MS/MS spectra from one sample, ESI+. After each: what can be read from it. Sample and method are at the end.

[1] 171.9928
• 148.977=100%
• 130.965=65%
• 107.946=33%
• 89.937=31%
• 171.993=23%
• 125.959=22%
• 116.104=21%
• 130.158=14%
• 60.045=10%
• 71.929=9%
Likely inorganic or metal-containing ion. (p = 0.80). Elutes at 13.3 min.

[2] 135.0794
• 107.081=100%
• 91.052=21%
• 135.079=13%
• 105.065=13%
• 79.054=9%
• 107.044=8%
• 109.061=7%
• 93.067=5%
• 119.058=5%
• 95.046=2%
No annotation. Elutes at 13.3 min.

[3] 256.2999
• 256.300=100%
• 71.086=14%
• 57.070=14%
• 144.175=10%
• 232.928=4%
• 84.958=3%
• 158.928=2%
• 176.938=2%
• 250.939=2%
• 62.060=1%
Unknown. Elutes at 13.4 min.

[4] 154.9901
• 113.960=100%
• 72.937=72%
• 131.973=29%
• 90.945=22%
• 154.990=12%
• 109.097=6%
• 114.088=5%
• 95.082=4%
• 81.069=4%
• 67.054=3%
Likely inorganic or metal-containing ion. (p = 0.80). Elutes at 13.5 min.

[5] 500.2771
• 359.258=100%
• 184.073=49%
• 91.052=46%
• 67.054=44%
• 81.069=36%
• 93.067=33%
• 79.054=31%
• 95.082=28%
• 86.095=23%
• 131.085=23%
The ion is C25H43NO7P+. A better scan would help confirm this. Elutes at 13.5 min.

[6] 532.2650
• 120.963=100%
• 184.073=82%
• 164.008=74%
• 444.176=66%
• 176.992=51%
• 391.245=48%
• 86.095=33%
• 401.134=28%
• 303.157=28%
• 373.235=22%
No confident match or formula. Elutes at 13.5 min.

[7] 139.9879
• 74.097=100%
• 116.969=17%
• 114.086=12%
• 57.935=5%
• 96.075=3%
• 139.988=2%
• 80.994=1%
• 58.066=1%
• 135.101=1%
Likely inorganic or metal-containing ion. A better scan would help confirm this. (p = 0.78). Elutes at 13.5 min.

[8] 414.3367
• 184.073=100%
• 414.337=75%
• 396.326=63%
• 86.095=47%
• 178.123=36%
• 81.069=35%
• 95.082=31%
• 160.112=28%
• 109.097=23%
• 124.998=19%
By mass alone: 81.069 C6H9+. Elutes at 13.5 min.

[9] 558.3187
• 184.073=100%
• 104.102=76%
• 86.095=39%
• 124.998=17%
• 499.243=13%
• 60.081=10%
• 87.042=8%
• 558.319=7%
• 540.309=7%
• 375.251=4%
Best ion formula, uncertain: C28H49NO8P+. Another ion of the same compound would help confirm this. Elutes at 13.5 min.

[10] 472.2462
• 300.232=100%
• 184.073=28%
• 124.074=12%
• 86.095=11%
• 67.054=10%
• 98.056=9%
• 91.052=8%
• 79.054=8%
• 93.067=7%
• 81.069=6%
By mass alone: 81.069 C6H9+. Elutes at 13.6 min.

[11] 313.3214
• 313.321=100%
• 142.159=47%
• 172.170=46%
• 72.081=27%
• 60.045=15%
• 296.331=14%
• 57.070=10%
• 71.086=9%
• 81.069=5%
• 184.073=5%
By mass alone: 81.069 C6H9+. Elutes at 13.6 min.

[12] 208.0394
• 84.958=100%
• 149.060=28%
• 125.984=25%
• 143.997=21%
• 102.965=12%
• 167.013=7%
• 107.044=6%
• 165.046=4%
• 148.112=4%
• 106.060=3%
Likely inorganic or metal-containing ion. (p = 0.80). Elutes at 13.7 min.

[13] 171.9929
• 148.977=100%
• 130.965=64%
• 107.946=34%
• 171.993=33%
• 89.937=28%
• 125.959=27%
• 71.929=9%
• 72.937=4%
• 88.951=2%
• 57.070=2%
Likely inorganic or metal-containing ion. (p = 0.80). Elutes at 13.7 min.

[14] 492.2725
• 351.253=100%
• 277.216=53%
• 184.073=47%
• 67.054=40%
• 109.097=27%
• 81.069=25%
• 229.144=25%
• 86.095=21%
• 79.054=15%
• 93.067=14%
By mass alone: 81.069 C6H9+. Elutes at 13.7 min.

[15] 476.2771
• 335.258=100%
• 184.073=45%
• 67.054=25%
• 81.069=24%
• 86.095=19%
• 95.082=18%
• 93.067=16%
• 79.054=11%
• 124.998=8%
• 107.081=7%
Best ion formula, uncertain: C23H43NO7P+. Elutes at 13.7 min.

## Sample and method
Sample origin: Caenorhabditis elegans
Instrument: Q Exactive HF
Study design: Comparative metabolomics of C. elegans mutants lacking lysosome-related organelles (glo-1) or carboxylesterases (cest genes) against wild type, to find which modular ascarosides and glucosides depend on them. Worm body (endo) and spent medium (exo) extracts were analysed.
Genotype: cest-33 mutant
Method: positive ion mode
Material: worm body (endo-metabolome)
Dataset: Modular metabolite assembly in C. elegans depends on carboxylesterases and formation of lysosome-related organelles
